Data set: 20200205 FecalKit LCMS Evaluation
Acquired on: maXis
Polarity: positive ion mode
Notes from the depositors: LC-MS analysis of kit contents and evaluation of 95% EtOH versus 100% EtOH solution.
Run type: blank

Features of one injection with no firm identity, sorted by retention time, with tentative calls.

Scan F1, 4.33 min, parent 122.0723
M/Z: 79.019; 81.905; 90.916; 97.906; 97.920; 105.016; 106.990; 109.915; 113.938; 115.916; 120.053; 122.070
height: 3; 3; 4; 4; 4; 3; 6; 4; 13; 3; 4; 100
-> Reads as inorganic or metal-containing ion. A better scan would help confirm this.

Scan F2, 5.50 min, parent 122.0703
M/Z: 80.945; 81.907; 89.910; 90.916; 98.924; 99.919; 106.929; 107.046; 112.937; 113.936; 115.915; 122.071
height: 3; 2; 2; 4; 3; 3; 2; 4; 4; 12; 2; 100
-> Reads as inorganic or metal-containing ion. A better scan would help confirm this.

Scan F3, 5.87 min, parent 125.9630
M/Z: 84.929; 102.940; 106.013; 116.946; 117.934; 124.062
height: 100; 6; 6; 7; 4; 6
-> Reads as inorganic or metal-containing ion.

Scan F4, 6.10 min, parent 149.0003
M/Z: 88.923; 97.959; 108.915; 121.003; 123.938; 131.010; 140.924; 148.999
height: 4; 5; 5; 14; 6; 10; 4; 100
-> Reads as inorganic or metal-containing ion.

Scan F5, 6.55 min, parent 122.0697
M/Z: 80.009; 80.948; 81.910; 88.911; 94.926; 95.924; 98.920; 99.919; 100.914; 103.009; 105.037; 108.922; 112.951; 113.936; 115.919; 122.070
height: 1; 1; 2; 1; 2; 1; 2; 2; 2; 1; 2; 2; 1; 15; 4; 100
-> Reads as inorganic or metal-containing ion. A better scan would help confirm this.

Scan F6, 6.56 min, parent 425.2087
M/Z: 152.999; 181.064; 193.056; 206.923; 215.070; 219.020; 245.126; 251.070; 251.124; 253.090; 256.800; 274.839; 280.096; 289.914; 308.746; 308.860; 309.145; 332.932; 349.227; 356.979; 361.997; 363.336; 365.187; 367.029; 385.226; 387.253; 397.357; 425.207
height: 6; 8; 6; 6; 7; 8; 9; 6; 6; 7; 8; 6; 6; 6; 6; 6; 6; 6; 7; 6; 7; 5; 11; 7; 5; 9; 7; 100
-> Tentative composition C24H29N2O5+.

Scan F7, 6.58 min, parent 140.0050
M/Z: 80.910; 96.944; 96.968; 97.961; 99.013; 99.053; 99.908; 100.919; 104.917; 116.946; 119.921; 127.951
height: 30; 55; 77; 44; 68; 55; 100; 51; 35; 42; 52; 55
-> Reads as inorganic or metal-containing ion.

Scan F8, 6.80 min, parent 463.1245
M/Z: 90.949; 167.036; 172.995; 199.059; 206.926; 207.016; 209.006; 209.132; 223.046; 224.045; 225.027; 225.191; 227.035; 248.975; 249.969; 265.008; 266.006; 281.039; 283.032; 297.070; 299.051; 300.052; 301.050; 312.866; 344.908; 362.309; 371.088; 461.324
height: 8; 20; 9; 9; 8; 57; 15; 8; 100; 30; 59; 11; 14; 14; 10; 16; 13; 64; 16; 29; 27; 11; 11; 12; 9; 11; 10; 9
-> Candidate ion formulas, none certain: C16H24N4O10P+ 0.12.

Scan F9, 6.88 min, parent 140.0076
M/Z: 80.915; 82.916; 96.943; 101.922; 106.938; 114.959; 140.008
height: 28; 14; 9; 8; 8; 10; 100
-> Reads as inorganic or metal-containing ion.

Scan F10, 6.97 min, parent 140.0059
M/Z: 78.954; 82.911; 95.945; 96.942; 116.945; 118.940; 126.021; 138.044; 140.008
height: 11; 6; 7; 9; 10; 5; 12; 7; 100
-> Reads as inorganic or metal-containing ion.

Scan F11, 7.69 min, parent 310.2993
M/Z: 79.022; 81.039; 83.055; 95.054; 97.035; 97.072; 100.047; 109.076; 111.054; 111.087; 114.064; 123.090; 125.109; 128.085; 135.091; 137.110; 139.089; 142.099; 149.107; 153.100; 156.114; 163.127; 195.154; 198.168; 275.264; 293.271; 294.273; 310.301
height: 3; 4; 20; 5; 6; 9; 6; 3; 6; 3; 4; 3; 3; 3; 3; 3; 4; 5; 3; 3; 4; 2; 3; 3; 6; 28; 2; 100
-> Precursor loses NH3 to 293.271.

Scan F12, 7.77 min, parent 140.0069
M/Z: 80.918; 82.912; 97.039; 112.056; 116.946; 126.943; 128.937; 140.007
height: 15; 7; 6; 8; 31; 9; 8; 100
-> Reads as inorganic or metal-containing ion.

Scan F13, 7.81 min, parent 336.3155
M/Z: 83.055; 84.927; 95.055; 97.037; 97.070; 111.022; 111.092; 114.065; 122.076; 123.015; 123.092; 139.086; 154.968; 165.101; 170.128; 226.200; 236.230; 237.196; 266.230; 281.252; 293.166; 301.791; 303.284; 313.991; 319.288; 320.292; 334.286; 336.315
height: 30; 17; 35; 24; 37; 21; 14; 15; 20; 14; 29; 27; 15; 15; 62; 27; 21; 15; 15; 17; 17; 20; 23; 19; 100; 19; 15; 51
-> Precursor loses NH3 to 319.288.

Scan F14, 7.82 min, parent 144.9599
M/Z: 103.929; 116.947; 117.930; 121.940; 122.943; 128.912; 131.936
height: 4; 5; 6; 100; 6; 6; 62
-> Reads as inorganic or metal-containing ion.

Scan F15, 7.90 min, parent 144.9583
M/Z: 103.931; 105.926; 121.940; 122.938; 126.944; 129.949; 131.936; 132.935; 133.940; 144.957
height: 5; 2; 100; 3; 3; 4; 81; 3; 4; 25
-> Reads as inorganic or metal-containing ion.

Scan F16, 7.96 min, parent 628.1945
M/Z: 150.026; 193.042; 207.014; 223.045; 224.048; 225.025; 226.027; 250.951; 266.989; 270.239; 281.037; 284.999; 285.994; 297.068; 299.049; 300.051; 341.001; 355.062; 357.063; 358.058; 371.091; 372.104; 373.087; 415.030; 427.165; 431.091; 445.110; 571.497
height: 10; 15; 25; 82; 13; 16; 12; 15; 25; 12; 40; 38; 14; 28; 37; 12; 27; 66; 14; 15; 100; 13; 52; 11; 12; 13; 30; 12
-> Candidate ion formulas, none certain: C30H36ClNNaO10+ 0.10.

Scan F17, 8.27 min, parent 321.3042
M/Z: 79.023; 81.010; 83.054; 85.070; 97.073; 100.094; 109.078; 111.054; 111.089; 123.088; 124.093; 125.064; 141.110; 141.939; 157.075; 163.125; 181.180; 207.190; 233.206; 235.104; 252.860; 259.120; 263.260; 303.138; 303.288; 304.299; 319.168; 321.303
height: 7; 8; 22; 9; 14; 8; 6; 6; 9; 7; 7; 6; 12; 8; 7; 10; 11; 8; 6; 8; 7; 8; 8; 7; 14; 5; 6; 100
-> No annotation.

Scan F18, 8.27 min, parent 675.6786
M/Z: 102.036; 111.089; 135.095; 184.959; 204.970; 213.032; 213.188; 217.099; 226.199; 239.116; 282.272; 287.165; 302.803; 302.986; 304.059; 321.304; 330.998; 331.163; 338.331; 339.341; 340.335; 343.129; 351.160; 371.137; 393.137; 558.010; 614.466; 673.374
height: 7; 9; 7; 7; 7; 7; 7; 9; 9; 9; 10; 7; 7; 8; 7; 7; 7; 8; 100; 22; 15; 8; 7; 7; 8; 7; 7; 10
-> No confident match or formula.

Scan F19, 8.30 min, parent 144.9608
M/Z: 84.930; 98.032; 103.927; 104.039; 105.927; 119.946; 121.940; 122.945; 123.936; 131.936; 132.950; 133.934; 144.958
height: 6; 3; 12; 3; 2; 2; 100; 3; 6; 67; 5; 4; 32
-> Reads as inorganic or metal-containing ion.
